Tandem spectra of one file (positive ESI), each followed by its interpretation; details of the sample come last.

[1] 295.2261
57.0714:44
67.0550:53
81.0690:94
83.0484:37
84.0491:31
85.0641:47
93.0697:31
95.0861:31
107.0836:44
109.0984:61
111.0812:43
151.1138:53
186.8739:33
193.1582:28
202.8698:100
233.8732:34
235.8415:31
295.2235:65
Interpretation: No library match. Formula: undetermined. Low-mass fragments fit 93.0697 C7H9+, 81.0690 C6H9+.

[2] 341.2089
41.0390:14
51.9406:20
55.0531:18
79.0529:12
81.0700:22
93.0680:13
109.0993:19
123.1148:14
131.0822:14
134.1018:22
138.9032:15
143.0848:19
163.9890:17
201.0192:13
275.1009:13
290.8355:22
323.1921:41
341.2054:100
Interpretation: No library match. Formula: undetermined. Low-mass fragments fit 143.0848 C11H11+, 81.0700 C6H9+, 41.0390 C3H5+.

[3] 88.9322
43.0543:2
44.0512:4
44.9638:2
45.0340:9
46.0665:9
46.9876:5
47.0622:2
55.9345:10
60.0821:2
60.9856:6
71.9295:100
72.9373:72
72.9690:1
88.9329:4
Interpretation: Likely inorganic or metal-containing ion. Confidence 0.80.

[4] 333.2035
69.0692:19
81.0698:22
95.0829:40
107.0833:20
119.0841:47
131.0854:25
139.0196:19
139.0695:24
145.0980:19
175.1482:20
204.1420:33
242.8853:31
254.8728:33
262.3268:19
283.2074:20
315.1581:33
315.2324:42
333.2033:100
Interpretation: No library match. Formula: undetermined. Low-mass fragments fit 131.0854 C10H11+, 81.0698 C6H9+, 69.0692 C5H9+.

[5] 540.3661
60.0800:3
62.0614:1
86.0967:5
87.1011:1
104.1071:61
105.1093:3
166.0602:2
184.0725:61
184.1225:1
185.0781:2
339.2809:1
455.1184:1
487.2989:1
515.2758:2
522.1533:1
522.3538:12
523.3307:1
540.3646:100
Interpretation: Ion C26H55NO8P+, likely [M+H]+ of C26H54NO8P; structure open. Confidence 0.90.
Annotated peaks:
- 60.0800 C3H10N+
- 86.0967 C5H12N+
- 104.1071 C5H14NO+
- 184.0725 C5H15NO4P+
- 522.3538 C26H53NO7P+ (loss of H2O)
- 540.3646 precursor

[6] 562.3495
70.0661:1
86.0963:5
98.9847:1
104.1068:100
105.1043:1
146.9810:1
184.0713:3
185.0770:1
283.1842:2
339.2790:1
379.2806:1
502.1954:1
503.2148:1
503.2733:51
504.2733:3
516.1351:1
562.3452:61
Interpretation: Tentatively the lipid LPC 18:0;O (C26H54NO8P, [M+Na]+). Confidence 0.89.
Annotated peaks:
- 86.0963 C5H12N+
- 104.1068 C5H14NO+
- 503.2733 C23H45NaO8P+ (loss of C3H9N)
- 562.3452 precursor

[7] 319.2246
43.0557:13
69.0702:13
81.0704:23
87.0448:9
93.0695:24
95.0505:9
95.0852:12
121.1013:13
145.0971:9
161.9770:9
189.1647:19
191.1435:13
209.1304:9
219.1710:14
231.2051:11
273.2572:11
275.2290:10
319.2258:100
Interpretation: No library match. Formula: undetermined. Low-mass fragments fit 145.0971 C6H13N2O2+, 121.1013 C9H13+, 95.0852 C7H11+, 93.0695 C7H9+, 69.0702 C5H9+.

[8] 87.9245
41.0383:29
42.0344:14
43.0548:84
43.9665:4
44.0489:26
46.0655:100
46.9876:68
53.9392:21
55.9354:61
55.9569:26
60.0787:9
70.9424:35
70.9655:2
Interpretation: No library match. Formula: undetermined.

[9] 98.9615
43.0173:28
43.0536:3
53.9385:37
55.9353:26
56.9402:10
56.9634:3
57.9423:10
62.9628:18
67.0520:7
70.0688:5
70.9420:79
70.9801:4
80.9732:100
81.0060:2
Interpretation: Likely inorganic or metal-containing ion. Confidence 0.80.

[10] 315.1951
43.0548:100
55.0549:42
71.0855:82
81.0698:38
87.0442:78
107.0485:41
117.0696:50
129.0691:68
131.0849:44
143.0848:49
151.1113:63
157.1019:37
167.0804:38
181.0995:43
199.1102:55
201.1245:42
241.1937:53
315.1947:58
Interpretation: Tentatively the lipid FA 20:7;O (C20H26O3, [M+H]+). Confidence 0.52.
Annotated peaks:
- 43.0548 C3H7+
- 55.0549 C4H7+
- 71.0855 C5H11+
- 81.0698 C6H9+
- 87.0442 C4H7O2+
- 107.0485 C7H7O+
- 117.0696 C9H9+
- 129.0691 C10H9+
- 131.0849 C10H11+
- 143.0848 C11H11+
- 151.1113 C10H15O+
- 241.1937 C18H25+ (loss of C2H2O3)
- 315.1947 precursor

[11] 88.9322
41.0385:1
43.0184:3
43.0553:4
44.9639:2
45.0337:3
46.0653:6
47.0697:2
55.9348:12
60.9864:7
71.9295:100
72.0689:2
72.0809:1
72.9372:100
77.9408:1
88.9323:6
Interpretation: Likely inorganic or metal-containing ion. Confidence 0.80.

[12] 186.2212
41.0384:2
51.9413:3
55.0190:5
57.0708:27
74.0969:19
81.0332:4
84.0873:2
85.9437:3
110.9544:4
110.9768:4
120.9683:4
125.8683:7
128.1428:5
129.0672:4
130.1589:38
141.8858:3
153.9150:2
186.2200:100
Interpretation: Ion formula probably C12H28N+. The call may need more than this one scan. Confidence 0.84.
Annotated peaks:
- 41.0384 C3H5+
- 74.0969 C4H12N+
- 128.1428 C8H18N+ (loss of C4H10)
- 130.1589 C8H20N+ (loss of C4H8)
- 186.2200 precursor

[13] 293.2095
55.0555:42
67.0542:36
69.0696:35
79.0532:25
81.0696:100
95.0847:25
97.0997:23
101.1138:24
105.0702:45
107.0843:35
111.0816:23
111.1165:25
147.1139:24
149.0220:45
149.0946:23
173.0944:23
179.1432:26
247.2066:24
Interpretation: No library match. Formula: undetermined. Low-mass fragments fit 111.1165 C8H15+, 105.0702 C8H9+, 95.0847 C7H11+, 81.0696 C6H9+, 69.0696 C5H9+, 67.0542 C5H7+.

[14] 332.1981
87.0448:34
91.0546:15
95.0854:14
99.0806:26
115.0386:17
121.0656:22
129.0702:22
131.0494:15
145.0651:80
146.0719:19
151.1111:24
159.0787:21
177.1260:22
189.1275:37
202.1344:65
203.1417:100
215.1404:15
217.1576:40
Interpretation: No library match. Formula: undetermined. Low-mass fragments fit 151.1111 C10H15O+, 129.0702 C10H9+, 115.0386 C5H7O3+, 99.0806 C6H11O+, 95.0854 C7H11+, 91.0546 C7H7+.

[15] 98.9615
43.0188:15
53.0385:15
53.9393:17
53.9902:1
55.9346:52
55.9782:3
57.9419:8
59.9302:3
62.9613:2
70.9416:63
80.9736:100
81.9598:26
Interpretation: Likely inorganic or metal-containing ion. Confidence 0.80.

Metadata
Species: Homo sapiens
MS platform: 6545 Q-TOF LC/MS
Study: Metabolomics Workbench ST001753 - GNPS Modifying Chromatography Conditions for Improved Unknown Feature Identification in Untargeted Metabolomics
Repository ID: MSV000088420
